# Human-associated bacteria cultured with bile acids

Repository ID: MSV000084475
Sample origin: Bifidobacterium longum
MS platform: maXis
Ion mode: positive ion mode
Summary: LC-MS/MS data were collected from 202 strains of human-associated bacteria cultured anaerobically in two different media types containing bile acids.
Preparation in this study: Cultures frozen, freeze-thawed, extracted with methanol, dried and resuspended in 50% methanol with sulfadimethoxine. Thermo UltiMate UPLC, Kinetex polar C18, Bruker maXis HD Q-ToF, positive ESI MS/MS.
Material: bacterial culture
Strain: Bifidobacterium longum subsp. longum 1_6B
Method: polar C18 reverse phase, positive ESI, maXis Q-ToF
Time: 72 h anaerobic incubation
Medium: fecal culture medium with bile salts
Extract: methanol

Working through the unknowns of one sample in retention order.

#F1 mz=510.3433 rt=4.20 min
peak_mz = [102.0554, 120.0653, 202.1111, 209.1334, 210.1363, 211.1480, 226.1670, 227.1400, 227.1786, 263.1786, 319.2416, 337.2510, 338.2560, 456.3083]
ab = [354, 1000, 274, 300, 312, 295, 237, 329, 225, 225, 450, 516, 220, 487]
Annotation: Tentatively Thr-CA, CC(O)C(NC(=O)CCC(C)C1CCC2C3C(O)CC4CC(O)CCC4(C)C3CC(O)C12C)C(=O)O or a related isomer (C28H47NO7, [M+H]+). Some main peaks are unassigned, so the spectrum may be mixed.

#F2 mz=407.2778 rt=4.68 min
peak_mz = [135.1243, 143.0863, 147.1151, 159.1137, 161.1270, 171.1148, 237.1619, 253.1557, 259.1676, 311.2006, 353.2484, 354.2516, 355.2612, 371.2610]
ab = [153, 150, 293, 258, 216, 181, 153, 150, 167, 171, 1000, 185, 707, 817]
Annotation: Tentative composition C24H39O5+. Some main peaks are unassigned, so the spectrum may be mixed.

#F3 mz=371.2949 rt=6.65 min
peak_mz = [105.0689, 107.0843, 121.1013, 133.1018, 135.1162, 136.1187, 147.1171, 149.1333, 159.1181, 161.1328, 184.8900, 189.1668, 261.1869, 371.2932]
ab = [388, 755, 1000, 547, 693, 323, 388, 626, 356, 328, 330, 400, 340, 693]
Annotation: Composition C25H39O2+; not identified further.

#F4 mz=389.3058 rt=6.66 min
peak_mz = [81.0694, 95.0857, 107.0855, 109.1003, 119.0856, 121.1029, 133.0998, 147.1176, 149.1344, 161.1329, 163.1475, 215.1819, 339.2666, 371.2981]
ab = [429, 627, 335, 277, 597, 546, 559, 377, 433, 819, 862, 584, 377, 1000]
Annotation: Composition C25H41O3+; not identified further.

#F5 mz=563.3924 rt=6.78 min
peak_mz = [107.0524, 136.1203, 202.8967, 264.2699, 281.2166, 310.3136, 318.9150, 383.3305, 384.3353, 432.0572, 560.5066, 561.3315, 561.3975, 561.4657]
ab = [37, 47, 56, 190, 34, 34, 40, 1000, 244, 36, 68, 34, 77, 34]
assignment = ["", "", "", "", "", "", "", "C27H43O+", "", "", "", "", "", ""]
Annotation: Composition C33H55O7+; not identified further. This scan alone may not settle the call.

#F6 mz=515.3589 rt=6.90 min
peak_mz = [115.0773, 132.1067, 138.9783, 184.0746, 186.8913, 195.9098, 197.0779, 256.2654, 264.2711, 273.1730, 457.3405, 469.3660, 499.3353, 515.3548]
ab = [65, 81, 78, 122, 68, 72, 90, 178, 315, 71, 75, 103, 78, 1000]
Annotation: No confident formula. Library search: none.
